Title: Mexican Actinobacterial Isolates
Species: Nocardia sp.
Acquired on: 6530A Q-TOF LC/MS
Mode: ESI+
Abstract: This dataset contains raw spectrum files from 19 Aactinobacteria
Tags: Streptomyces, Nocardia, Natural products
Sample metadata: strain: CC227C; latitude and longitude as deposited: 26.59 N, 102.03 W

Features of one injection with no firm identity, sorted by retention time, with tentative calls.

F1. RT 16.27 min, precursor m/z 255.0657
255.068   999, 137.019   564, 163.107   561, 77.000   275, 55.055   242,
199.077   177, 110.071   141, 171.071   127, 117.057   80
Best ion formula, uncertain: C15H11O4+. Some main peaks are unassigned, so the spectrum may be mixed.

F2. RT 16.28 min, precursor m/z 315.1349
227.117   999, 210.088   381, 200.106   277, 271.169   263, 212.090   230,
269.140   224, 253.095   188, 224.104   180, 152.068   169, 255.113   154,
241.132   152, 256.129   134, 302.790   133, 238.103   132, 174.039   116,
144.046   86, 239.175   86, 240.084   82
Precursor loses C2H4O2 to 255.113, C2H2O3 to 241.132. No confident formula. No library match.

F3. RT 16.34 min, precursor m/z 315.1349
227.117   999 C14H15N2O+, 255.105   442, 102.091   411 C5H12NO+, 254.054   152, 226.081   149,
254.094   126, 253.094   114 C15H13N2O2+, 275.022   76, 227.249   55
Best ion formula, uncertain: C17H19N2O4+. The call may need more than this one scan.

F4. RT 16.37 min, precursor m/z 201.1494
57.069   999 C4H9+, 141.942   460, 67.934   272, 123.112   239, 81.069   187 C6H9+,
186.026   56
Best ion formula, uncertain: C11H21O3+. A better scan would help confirm this.

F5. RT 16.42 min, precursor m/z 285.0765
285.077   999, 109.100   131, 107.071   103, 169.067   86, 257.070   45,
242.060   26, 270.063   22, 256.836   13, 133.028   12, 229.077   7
Best ion formula, uncertain: C16H13O5+. A better scan would help confirm this.

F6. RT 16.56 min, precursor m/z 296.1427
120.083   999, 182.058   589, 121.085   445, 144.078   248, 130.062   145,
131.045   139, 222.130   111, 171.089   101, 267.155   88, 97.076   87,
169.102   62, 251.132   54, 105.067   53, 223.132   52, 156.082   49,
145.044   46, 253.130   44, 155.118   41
Tentative formulas, best first: C14H22N3O2S+, score 0.11. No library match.

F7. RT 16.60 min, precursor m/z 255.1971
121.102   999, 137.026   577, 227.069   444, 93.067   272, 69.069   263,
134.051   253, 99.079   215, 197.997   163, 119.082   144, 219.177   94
Small ions: 121.102 C9H13+, 69.069 C5H9+. No confident formula. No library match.

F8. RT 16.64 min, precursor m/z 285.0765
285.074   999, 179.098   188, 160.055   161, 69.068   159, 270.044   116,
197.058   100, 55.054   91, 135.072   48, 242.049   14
Best ion formula, uncertain: C16H13O5+.

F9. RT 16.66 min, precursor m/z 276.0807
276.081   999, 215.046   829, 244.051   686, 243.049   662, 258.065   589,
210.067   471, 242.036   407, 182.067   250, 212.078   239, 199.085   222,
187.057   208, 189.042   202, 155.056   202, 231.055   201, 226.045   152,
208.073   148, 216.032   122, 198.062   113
Best ion formula, uncertain: C13H14N3O2S+. Some main peaks are unassigned, so the spectrum may be mixed.

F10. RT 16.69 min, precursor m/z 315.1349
227.118   999 C14H15N2O+, 255.107   426, 253.129   361, 287.139   211 C16H19N2O3+, 145.044   164,
212.095   142, 94.059   112, 91.054   74 C7H7+, 262.033   73, 256.114   61,
269.132   35, 301.064   35, 192.985   35, 287.891   34, 287.210   30,
251.252   27, 134.060   22
Ion C17H19N2O4+, likely [M+H]+ of C17H18N2O4; structure open.

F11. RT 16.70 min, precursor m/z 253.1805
77.038   999 C6H5+, 119.085   565 C9H11+, 85.063   413 C5H9O+, 157.102   362 C12H13+, 105.068   255 C8H9+,
93.067   248, 175.106   163, 161.090   156, 102.091   150, 111.076   136,
199.141   133, 105.950   131, 95.081   124, 54.043   110, 122.887   110,
109.067   108, 121.107   102, 149.009   96
Ion C15H25O3+, likely [M+H]+ of C15H24O3; structure open.
Ranked candidates for C15H24O3 [M+H]+: 0.05 3,7-dimethyl-8-(oxan-2-yloxy)octa-2,6-dienal, CC(=CC=O)CCC=C(C)COC1CCCCO1; 0.03 CC(=O)OCC12CC=C(C)C(C1)C(C(C)C)OC2; 0.03 Sulcatine G, CC1(C)CC2C(C1)C1(C)CCC1(C(=O)CO)C2O; 0.89 none of these

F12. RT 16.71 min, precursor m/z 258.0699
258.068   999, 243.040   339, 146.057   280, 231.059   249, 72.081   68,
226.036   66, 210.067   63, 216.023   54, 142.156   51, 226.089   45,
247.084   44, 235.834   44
Ion formula C13H12N3OS+; adduct and structure open. Another ion of the same compound would help confirm this.

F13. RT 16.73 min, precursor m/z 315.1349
227.120   999 C14H15N2O+, 255.115   801 C15H15N2O2+, 132.082   368 C9H10N+, 225.059   295, 159.079   253 C11H11O+,
225.095   240, 287.134   235, 216.094   235, 269.121   201, 241.130   150,
210.085   118, 288.074   99, 199.125   92, 67.049   87, 214.051   66 C12H8NO3+,
235.197   52, 184.084   47, 269.329   40
Best ion formula, uncertain: C17H19N2O4+. A better scan would help confirm this.

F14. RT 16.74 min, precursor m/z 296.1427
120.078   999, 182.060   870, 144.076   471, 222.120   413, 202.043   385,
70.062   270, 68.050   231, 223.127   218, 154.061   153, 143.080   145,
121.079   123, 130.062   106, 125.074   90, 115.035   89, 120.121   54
Small ions: 68.050 C4H6N+. Tentative formulas, best first: C14H22N3O2S+, score 0.21. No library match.

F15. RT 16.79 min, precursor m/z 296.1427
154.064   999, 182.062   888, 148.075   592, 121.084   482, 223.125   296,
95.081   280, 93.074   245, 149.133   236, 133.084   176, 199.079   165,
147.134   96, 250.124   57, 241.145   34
Small ions: 149.133 C11H17+, 121.084 C5H13O3+. Tentative formulas, best first: C14H22N3O2S+, score 0.38. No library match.
